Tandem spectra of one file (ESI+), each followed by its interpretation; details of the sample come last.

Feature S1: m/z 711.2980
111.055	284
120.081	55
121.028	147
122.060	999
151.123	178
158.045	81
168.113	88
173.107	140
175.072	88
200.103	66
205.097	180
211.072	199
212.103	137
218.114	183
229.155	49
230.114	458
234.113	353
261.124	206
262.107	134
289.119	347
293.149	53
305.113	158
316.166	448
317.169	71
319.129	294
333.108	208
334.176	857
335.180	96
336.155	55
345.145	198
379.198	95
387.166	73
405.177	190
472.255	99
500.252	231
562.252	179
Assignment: Fragments with one fitting formula: 173.107 C11H13N2+, 168.113 C8H14N3O+, 151.123 C9H15N2+, 122.060 C7H8NO+, 120.081 C8H10N+, 111.055 C5H7N2O+. Tentative formulas, best first: C34H43N6O11+ (score 0.10, explains 100%). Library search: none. Elutes at 4.0 min.

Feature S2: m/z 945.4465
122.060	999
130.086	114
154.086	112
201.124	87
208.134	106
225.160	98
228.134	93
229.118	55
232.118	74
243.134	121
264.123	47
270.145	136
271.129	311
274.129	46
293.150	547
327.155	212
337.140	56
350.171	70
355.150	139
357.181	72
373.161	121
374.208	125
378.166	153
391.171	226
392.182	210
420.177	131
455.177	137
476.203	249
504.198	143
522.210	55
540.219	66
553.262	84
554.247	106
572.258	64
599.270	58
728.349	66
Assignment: Fragments with one fitting formula: 154.086 C8H12NO2+, 130.086 C6H12NO2+, 122.060 C7H8NO+. Formula: undetermined. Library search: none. Elutes at 4.0 min.

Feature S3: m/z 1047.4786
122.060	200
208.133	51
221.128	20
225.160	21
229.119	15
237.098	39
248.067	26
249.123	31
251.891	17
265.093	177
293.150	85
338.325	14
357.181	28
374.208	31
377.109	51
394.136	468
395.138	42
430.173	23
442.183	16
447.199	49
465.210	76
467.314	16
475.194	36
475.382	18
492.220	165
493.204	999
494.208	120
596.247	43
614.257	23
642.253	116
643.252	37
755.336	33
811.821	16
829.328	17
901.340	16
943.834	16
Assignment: Tentative composition C44H80NaO26+. Another ion of the same compound would help confirm this. Elutes at 4.1 min.
Peak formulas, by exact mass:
- 492.220: C22H36O12+•
- 394.136: C30H18O+•
- 377.109: C15H21O11+

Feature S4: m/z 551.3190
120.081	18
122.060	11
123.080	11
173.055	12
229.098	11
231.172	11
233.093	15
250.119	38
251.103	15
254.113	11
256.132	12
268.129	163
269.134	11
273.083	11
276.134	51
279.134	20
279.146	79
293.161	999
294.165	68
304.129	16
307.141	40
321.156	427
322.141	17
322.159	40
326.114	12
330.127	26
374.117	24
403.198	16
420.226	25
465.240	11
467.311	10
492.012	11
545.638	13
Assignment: Formula: undetermined. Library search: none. Elutes at 4.1 min.

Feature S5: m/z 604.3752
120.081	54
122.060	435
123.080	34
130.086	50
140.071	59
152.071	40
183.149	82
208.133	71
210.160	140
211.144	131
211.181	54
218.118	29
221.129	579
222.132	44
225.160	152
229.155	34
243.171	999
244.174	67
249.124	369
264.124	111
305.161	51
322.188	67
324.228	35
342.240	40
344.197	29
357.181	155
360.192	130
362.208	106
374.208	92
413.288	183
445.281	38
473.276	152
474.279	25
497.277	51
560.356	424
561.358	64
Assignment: Fragments with one fitting formula: 140.071 C7H10NO2+, 122.060 C7H8NO+, 120.081 C8H10N+. Tentative formulas, best first: C36H50N3O5+ (score 0.21, explains 85%). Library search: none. Elutes at 4.1 min.

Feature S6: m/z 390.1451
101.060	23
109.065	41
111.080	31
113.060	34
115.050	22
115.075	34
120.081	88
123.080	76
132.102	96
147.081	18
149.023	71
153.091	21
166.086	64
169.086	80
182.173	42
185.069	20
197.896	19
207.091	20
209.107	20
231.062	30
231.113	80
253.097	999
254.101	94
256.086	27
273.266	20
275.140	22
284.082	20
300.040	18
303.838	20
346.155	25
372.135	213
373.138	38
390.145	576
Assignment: Ion C22H20N3O4+, likely [M+H]+ of C22H19N3O4; structure open. Elutes at 4.2 min.
Peak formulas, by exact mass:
- 390.145: precursor
- 372.135: C22H18N3O3+ (H2O lost)
- 253.097: C15H13N2O2+
- 231.113: C13H15N2O2+
- 169.086: C9H13O3+
- 166.086: C9H12NO2+
- 149.023: C8H5O3+
- 123.080: C8H11O+
- 120.081: C8H10N+
- 109.065: C7H9O+

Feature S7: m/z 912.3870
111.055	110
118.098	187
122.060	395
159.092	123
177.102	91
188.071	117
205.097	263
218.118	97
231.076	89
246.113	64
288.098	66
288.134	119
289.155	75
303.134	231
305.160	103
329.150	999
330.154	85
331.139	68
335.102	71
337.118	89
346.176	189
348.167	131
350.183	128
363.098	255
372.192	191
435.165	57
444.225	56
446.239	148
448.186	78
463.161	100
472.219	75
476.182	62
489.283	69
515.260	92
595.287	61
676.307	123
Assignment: Fragments with one fitting formula: 159.092 C10H11N2+, 122.060 C7H8NO+, 118.098 C4H12N3O+, 111.055 C5H7N2O+. Formula: undetermined. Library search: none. Elutes at 4.4 min.

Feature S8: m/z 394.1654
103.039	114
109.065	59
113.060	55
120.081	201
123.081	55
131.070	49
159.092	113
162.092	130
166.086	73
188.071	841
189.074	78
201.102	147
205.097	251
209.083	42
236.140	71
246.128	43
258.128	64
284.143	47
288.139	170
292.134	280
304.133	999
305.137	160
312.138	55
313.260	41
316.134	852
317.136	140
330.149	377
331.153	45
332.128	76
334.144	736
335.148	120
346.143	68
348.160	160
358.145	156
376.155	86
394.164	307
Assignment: Ion C23H24NO5+, likely [M+H]+ of C23H23NO5; structure open. Elutes at 4.4 min.
Peak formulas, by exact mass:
- 394.164: precursor
- 376.155: C23H22NO4+ (H2O lost)
- 358.145: C23H20NO3+ (2 H2O lost)
- 348.160: C22H22NO3+ (CH2O2 lost)
- 346.143: C22H20NO3+ (CH4O2 lost)
- 334.144: C21H20NO3+ (C2H4O2 lost)
- 332.128: C21H18NO3+ (C2H6O2 lost)
- 330.149: C22H20NO2+ (CH2O2 + H2O lost)
- 316.134: C21H18NO2+ (C2H6O3 lost)
- 312.138: C22H18NO+ (CH6O4 lost)
- 304.133: C20H18NO2+ (C3H6O3 lost)
- 292.134: C19H18NO2+
- 288.139: C20H18NO+
- 284.143: C21H18N+
- 258.128: C19H16N+
- 246.128: C18H16N+
- 188.071: C11H10NO2+
- 166.086: C9H12NO2+
- 162.092: C10H12NO+
- 131.070: C6H11O3+
- 123.081: C8H11O+
- 120.081: C8H10N+
- 113.060: C6H9O2+
- 109.065: C7H9O+
- 103.039: C4H7O3+

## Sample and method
Sample origin: Tumebacillus sp. BK434
Acquired on: Q Exactive
Extract: methanol-water (1:1)
Method: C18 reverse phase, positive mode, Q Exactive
Medium: R2A
Material: culture supernatant
Strain: Tumebacillus sp. BK434
Project: Populus trees 153 microbial isolates
MassIVE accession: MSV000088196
